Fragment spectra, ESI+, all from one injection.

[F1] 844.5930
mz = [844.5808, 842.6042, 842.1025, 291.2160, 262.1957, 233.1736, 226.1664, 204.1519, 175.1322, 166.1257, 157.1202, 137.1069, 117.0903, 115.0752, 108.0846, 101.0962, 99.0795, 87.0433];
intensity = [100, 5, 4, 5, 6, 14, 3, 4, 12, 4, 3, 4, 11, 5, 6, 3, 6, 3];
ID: Fragments with one fitting formula: 137.1069 C8H13N2+, 117.0903 C6H13O2+, 115.0752 C6H11O2+, 101.0962 C6H13O+, 87.0433 C4H7O2+. Formula: undetermined. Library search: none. RT = 514 s

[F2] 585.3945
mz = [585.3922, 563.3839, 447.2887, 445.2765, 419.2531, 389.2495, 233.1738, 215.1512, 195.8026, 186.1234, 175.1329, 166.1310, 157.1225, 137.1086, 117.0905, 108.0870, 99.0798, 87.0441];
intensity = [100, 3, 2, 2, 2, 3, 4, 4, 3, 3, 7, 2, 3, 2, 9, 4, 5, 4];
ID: Fragments with one fitting formula: 117.0905 C6H13O2+, 99.0798 C6H11O+, 87.0441 C4H7O2+. Formula: undetermined. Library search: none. RT = 514 s

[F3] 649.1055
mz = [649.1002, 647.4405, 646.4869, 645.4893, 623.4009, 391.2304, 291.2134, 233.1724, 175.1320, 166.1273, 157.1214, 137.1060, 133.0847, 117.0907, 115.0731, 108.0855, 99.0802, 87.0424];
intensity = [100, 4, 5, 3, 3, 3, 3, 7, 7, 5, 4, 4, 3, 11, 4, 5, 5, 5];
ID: Fragments with one fitting formula: 157.1214 C9H17O2+, 137.1060 C8H13N2+, 117.0907 C6H13O2+, 99.0802 C6H11O+. Formula: undetermined. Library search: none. RT = 514 s
